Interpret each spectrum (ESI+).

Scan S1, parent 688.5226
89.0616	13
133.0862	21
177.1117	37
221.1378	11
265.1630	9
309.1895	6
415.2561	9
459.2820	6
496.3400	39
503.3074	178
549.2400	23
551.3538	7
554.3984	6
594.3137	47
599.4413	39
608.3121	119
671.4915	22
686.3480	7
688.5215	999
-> Best ion formula, uncertain: C34H74NO12+. Retention 1.6 min.

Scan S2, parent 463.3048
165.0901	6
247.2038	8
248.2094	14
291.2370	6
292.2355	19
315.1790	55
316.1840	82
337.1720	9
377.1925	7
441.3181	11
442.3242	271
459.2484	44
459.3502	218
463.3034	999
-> Ion formula C25H44NaO6+; adduct and structure open. This ion alone may not settle the call. Retention 1.6 min.

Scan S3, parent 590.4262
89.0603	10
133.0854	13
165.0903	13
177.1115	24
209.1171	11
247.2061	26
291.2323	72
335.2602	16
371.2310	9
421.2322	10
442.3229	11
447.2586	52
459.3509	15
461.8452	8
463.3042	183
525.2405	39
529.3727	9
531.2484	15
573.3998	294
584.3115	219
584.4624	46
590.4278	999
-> Best ion formula, uncertain: C31H60NO9+. A better scan would help confirm this. Retention 1.6 min.

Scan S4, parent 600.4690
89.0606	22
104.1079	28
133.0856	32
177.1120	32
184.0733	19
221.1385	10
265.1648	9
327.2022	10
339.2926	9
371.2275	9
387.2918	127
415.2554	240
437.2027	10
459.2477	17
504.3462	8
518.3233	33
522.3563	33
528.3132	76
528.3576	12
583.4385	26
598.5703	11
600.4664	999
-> Tentatively Polidocanol, CCCCCCCCCCCCOCCOCCOCCOCCOCCOCCOCCOCCOCCO or a related isomer (C30H62O10, [M+NH4]+). Class: Organooxygen compounds. Retention 1.6 min.
Candidates for C30H62O10 [M+NH4]+, with the chance of each: Polidocanol, CCCCCCCCCCCCOCCOCCOCCOCCOCCOCCOCCOCCOCCO 0.67; something else 0.33
Peaks: 89.0606: C4H9O2+; 133.0856: C6H13O3+; 177.1120: C8H17O4+; 221.1385: C10H21O5+; 327.2022: C14H31O8+; 415.2554: C18H39O10+; 600.4664: C30H66NO10+ precursor

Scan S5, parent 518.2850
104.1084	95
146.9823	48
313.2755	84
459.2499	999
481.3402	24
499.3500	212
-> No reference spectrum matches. Ranked ion formulas (unconfirmed): C23H46NNaO8P+, score 0.19. Small ions: 104.1084 C5H14NO+. Retention 1.7 min.

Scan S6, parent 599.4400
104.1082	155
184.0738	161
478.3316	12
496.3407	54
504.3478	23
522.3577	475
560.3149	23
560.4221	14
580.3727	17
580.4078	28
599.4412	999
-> Best ion formula, uncertain: C29H64N2O8P+. Retention 1.7 min.
Candidates for C29H60NO8P [M+NH4]+, with the chance of each: CCCCCCCCCCCCCCCCOCC(COP(=O)([O-])OCC[N+](C)(C)C)OCCCCC(=O)O 0.12; CCCCCCCCCCCCCCCCC(O)C(COP(=O)([O-])OCC[N+](C)(C)C)OCCCCC(=O)O 0.04; something else 0.84
Peaks: 104.1082: C5H14NO+; 184.0738: C5H15NO4P+; 496.3407: C24H51NO7P+; 504.3478: C26H51NO6P+ loss of C3H13NO2; 522.3577: C26H53NO7P+ loss of C3H11NO; 599.4412: C29H64N2O8P+ precursor

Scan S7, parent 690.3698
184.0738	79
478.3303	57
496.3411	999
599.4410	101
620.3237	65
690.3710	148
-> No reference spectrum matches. Ranked ion formulas (unconfirmed): C33H56NO14+, score 0.16. Retention 1.7 min.

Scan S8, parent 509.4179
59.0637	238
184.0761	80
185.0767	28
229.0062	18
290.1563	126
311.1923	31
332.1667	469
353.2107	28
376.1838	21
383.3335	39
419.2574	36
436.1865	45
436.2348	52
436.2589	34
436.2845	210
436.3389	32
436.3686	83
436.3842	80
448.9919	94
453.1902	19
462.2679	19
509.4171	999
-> Ion formula C26H57N2O7+; adduct and structure open. This ion alone may not settle the call. Retention 1.7 min.

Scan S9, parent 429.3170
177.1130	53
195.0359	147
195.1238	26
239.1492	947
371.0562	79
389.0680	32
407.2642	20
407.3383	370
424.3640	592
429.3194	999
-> Ion formula C22H46NaO6+; adduct and structure open. This ion alone may not settle the call. Retention 1.8 min.

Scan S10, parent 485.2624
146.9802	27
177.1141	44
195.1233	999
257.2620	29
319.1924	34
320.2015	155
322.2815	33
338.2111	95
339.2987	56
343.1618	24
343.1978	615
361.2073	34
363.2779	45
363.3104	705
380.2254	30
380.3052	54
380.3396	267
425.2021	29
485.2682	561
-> Best ion formula, uncertain: C23H43NaO7P+. This ion alone may not settle the call. Retention 1.9 min.

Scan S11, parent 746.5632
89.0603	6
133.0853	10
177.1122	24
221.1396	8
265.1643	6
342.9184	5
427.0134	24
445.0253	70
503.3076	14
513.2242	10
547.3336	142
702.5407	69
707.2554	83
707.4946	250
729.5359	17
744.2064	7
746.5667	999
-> Best ion formula, uncertain: C37H80NO13+. The call may need more than this one scan. Retention 1.9 min.

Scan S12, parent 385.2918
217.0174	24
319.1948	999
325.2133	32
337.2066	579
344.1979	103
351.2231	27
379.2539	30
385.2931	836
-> Best ion formula, uncertain: C20H42NaO5+. This ion alone may not settle the call. Much of the strong signal is not assigned to this ion. Retention 1.9 min.

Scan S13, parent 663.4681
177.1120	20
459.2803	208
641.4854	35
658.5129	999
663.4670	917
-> Best ion formula, uncertain: C33H68NaO11+. This ion alone may not settle the call. Retention 1.9 min.

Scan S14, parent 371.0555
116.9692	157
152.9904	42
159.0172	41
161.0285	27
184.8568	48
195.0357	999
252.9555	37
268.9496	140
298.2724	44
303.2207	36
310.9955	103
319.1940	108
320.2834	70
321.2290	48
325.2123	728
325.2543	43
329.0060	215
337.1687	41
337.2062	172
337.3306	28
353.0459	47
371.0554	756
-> Reads as metal adduct ion. A better scan would help confirm this. Retention 2.0 min.

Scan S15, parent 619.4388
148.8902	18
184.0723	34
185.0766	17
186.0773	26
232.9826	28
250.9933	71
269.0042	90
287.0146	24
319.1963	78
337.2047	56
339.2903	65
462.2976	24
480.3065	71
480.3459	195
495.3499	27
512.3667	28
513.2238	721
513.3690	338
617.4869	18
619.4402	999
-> Best ion formula, uncertain: C31H64NaO10+. This ion alone may not settle the call. Retention 2.0 min.

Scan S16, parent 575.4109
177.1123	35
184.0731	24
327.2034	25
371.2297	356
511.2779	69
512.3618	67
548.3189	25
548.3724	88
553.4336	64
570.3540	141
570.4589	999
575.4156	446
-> Ion formula C29H60NaO9+; adduct and structure open. This ion alone may not settle the call. Much of the strong signal is not assigned to this ion. Retention 2.0 min.

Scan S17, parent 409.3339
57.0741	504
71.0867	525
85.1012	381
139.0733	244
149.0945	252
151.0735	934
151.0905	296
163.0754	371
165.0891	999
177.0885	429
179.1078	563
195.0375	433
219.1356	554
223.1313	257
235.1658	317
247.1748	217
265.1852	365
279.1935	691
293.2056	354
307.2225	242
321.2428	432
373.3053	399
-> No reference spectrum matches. No confident formula. Small ions: 85.1012 C6H13+, 71.0867 C5H11+. Retention 2.1 min.

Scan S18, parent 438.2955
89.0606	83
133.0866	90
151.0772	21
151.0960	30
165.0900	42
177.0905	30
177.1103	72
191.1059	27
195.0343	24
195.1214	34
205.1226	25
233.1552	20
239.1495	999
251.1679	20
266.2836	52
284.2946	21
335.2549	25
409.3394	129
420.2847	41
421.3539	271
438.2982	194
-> Best ion formula, uncertain: C21H45NO6P+. Retention 2.1 min.

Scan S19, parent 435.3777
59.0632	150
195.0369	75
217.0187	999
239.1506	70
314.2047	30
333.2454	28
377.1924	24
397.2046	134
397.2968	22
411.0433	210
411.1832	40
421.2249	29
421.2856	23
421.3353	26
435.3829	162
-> Best ion formula, uncertain: C23H51N2O5+. This ion alone may not settle the call. Much of the strong signal is not assigned to this ion. Retention 2.2 min.

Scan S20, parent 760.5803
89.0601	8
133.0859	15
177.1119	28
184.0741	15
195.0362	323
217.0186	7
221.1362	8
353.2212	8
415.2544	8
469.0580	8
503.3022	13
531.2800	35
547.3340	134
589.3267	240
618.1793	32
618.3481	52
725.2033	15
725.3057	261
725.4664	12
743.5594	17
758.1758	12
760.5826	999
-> Best ion formula, uncertain: C38H82NO13+. The call may need more than this one scan. Retention 2.2 min.

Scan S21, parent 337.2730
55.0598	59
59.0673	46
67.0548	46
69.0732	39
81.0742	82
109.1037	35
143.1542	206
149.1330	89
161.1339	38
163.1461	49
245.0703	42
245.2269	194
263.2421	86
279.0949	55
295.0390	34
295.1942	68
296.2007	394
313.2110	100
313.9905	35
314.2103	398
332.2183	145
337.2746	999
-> Best ion formula, uncertain: C21H37O3+. The call may need more than this one scan. Retention 2.2 min.

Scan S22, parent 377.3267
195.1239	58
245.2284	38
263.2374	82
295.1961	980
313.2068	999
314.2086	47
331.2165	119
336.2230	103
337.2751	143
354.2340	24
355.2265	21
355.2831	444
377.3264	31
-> Best ion formula, uncertain: C21H45O5+. This ion alone may not settle the call. Much of the strong signal is not assigned to this ion. Retention 2.2 min.

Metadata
Organism or sample type: Mus musculus
This injection: material: plasma; method: QTOF positive mode; time: 10.4 months of age; treatment: western diet (maternal)
Data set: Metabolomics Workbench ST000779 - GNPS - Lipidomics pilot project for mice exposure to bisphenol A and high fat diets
